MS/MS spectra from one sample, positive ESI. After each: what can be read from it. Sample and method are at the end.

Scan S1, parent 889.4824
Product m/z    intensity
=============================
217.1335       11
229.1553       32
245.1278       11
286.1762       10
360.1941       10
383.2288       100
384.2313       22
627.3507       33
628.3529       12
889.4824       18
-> [M+H]+ of C46H64N8O10; a weak lead is CCC(C)C(NC(=O)C1CCCN1C(=O)CNC(=O)C1CCCN1C(=O)C(Cc1ccccc1)NC(=O)C1CCCN1C(=O)C(Cc1ccc(O)cc1)NC(=O)C(N)C(C)C)C(=O)O or something close to it. Class: Carboxylic acids and derivatives. Estimated probability 0.51. tR 200 s.
Possible structures for C46H64N8O10 [M+H]+ (probability): CCC(C)C(NC(=O)C1CCCN1C(=O)CNC(=O)C1CCCN1C(=O)C(Cc1ccccc1)NC(=O)C1CCCN1C(=O)C(Cc1ccc(O)cc1)NC(=O)C(N)C(C)C)C(=O)O 38% | none of these 62%
Peaks: m/z 217.1335 C13H17N2O+ | m/z 229.1553 C11H21N2O3+ | m/z 245.1278 C12H15N5O+• | m/z 286.1762 C13H24N3O4+ | m/z 360.1941 C20H22N7+ | m/z 889.4824 precursor

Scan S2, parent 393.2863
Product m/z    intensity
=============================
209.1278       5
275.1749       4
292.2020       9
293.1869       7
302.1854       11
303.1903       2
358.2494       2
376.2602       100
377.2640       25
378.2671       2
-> Tentatively CC(C)(C)C(=O)Nc1cc(NC(=O)C(C)(C)C)cc(NC(=O)C(C)(C)C)c1 (C21H33N3O3, [M+NH4]+). Class: Benzene and substituted derivatives. Estimated probability 0.67. tR 266 s.
Possible structures for C21H33N3O3 [M+NH4]+ (probability): CC(C)(C)C(=O)Nc1cc(NC(=O)C(C)(C)C)cc(NC(=O)C(C)(C)C)c1 67% | N-[3,5-bis(2-methylbutanoylamino)phenyl]-2-methylbutanamide, CCC(C)C(=O)Nc1cc(NC(=O)C(C)CC)cc(NC(=O)C(C)CC)c1 5% | none of these 28%
Peaks: m/z 292.2020 C16H26N3O2+ | m/z 293.1869 C16H25N2O3+ | m/z 376.2602 C21H34N3O3+ loss of NH3

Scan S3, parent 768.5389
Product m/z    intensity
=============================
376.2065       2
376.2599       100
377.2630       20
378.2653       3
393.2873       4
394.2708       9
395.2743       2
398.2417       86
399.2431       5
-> Tentatively CC(C)(C)C(=O)Nc1cc(NC(=O)C(C)(C)C)cc(NC(=O)C(C)(C)C)c1 (C21H33N3O3, [2M+NH4]+). Class: Benzene and substituted derivatives. Another ion of the same compound would help confirm this. Estimated probability 0.65. tR 267 s.
Peaks: m/z 376.2599 C21H34N3O3+ | m/z 398.2417 C18H32N5O5+

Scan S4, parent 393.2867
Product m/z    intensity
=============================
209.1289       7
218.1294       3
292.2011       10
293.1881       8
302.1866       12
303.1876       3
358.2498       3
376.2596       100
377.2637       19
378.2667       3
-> Tentatively CC(C)(C)C(=O)Nc1cc(NC(=O)C(C)(C)C)cc(NC(=O)C(C)(C)C)c1 (C21H33N3O3, [M+NH4]+). Class: Benzene and substituted derivatives. Estimated probability 0.67. tR 268 s.
Possible structures for C21H33N3O3 [M+NH4]+ (probability): CC(C)(C)C(=O)Nc1cc(NC(=O)C(C)(C)C)cc(NC(=O)C(C)(C)C)c1 67% | N-[3,5-bis(2-methylbutanoylamino)phenyl]-2-methylbutanamide, CCC(C)C(=O)Nc1cc(NC(=O)C(C)CC)cc(NC(=O)C(C)CC)c1 5% | none of these 28%
Peaks: m/z 209.1289 C11H17N2O2+ | m/z 376.2596 C21H34N3O3+ loss of NH3

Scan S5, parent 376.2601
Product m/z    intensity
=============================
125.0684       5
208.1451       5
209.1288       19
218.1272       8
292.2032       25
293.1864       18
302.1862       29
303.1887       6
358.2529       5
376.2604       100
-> Likely CC(C)(C)C(=O)Nc1cc(NC(=O)C(C)(C)C)cc(NC(=O)C(C)(C)C)c1 (C21H33N3O3, [M+H]+). Class: Benzene and substituted derivatives. Estimated probability 0.70. tR 269 s.
Possible structures for C21H33N3O3 [M+H]+ (probability): CC(C)(C)C(=O)Nc1cc(NC(=O)C(C)(C)C)cc(NC(=O)C(C)(C)C)c1 70% | none of these 30%
Peaks: m/z 208.1451 C11H18N3O+ | m/z 209.1288 C11H17N2O2+ | m/z 292.2032 C16H26N3O2+ loss of C5H8O | m/z 293.1864 C16H25N2O3+ loss of C5H9N | m/z 302.1862 C17H24N3O2+ loss of C4H10O | m/z 376.2604 precursor

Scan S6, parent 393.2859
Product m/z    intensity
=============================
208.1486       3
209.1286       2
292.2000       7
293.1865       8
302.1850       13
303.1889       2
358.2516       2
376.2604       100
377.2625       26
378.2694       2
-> Tentatively CC(C)(C)C(=O)Nc1cc(NC(=O)C(C)(C)C)cc(NC(=O)C(C)(C)C)c1 (C21H33N3O3, [M+NH4]+). Class: Benzene and substituted derivatives. Estimated probability 0.67. tR 270 s.
Possible structures for C21H33N3O3 [M+NH4]+ (probability): CC(C)(C)C(=O)Nc1cc(NC(=O)C(C)(C)C)cc(NC(=O)C(C)(C)C)c1 67% | N-[3,5-bis(2-methylbutanoylamino)phenyl]-2-methylbutanamide, CCC(C)C(=O)Nc1cc(NC(=O)C(C)CC)cc(NC(=O)C(C)CC)c1 5% | none of these 28%
Peaks: m/z 293.1865 C16H25N2O3+ | m/z 376.2604 C21H34N3O3+ loss of NH3

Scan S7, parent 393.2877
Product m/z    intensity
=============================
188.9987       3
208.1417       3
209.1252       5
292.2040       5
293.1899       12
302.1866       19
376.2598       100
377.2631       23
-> Tentatively CC(C)(C)C(=O)Nc1cc(NC(=O)C(C)(C)C)cc(NC(=O)C(C)(C)C)c1 (C21H33N3O3, [M+NH4]+). Class: Benzene and substituted derivatives. Estimated probability 0.67. tR 272 s.
Possible structures for C21H33N3O3 [M+NH4]+ (probability): CC(C)(C)C(=O)Nc1cc(NC(=O)C(C)(C)C)cc(NC(=O)C(C)(C)C)c1 67% | N-[3,5-bis(2-methylbutanoylamino)phenyl]-2-methylbutanamide, CCC(C)C(=O)Nc1cc(NC(=O)C(C)CC)cc(NC(=O)C(C)CC)c1 5% | none of these 28%
Peaks: m/z 293.1899 C19H23N3+• | m/z 376.2598 C21H34N3O3+ loss of NH3

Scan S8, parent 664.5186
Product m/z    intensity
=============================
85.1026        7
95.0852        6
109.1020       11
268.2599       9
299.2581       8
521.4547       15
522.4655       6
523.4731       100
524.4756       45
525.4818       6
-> Fragments with one fitting formula: 109.1020 C8H13+, 95.0852 C7H11+. No confident formula. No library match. tR 386 s.

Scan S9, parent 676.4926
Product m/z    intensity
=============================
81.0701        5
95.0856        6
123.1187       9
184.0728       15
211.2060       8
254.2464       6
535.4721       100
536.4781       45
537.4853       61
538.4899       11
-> The ion is C36H71NO8P+. tR 402 s.

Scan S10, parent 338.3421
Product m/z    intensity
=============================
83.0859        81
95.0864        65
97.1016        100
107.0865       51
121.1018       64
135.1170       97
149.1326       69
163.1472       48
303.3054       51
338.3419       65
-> Likely formula C22H43NO ([M+H]+, ion C22H44NO+). Class: Fatty Acyls. Estimated probability 0.97. tR 406 s.
Peaks: m/z 83.0859 C6H11+ | m/z 95.0864 C7H11+ | m/z 97.1016 C7H13+ | m/z 107.0865 C8H11+ | m/z 121.1018 C9H13+ | m/z 135.1170 C10H15+ | m/z 149.1326 C11H17+ | m/z 303.3054 C22H39+ loss of H2O + NH3 | m/z 338.3419 precursor

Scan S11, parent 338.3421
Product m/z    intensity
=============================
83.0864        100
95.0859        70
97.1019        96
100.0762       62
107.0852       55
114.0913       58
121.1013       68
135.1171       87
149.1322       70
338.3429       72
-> Likely formula C22H43NO ([M+H]+, ion C22H44NO+). Class: Fatty Acyls. Estimated probability 0.97. tR 407 s.
Peaks: m/z 83.0864 C6H11+ | m/z 95.0859 C7H11+ | m/z 97.1019 C7H13+ | m/z 100.0762 C5H10NO+ | m/z 107.0852 C8H11+ | m/z 114.0913 C6H12NO+ | m/z 121.1013 C9H13+ | m/z 135.1171 C10H15+ | m/z 149.1322 C11H17+ | m/z 338.3429 precursor

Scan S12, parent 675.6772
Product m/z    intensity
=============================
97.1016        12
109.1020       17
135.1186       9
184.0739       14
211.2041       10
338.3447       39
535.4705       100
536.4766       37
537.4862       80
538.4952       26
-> The ion is C44H87N2O2+. This scan alone may not settle the call. Much of the strong signal is not assigned to this ion. tR 410 s.

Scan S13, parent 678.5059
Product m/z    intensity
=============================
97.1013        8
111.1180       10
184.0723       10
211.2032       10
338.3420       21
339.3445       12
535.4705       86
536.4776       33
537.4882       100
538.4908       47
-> Tentative composition C36H73NO8P+. This scan alone may not settle the call. tR 411 s.

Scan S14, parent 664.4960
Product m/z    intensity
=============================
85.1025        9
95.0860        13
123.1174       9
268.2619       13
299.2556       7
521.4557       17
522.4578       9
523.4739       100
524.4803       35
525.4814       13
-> Fragments with one fitting formula: 123.1174 C9H15+, 95.0860 C7H11+. No confident formula. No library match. tR 427 s.

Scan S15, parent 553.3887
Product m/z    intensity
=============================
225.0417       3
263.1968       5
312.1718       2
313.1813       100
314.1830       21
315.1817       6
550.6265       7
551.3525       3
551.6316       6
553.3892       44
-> Likely formula C30H58O5S ([M+Na]+, ion C30H58NaO5S+). Estimated probability 0.70. tR 448 s.
Possible structures for C30H58O5S [M+Na]+ (probability): Didodecyl 3,3'-sulphinylbispropionate, CCCCCCCCCCCCOC(=O)CC[S+]([O-])CCC(=O)OCCCCCCCCCCCC 37% | none of these 63%
Peaks: m/z 313.1813 C15H30NaO3S+ | m/z 553.3892 precursor

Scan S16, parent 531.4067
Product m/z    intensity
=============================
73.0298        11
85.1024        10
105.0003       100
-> The ion is C30H59O5S+. This scan alone may not settle the call. Estimated probability 0.92. tR 448 s.
Peaks: m/z 85.1024 C6H13+ | m/z 105.0003 C3H5O2S+

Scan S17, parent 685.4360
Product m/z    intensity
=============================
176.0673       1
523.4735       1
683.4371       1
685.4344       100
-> The ion is C42H63NaO4P+. Another ion of the same compound would help confirm this. tR 525 s.

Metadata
Species: Escherichia coli
MS platform: impact HD
Preparation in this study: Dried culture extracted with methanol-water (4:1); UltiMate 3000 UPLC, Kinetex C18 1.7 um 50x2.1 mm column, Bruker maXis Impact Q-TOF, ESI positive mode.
This injection: extract: methanol-water (4:1)
Project: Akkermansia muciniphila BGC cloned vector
